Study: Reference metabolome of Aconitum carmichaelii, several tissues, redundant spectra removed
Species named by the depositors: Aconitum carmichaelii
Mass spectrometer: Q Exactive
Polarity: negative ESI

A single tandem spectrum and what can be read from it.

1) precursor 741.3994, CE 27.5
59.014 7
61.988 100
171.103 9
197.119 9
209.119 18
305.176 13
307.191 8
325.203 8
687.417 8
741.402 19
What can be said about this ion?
By mass alone: 171.103 C9H15O3-, 59.014 C2H3O2-.
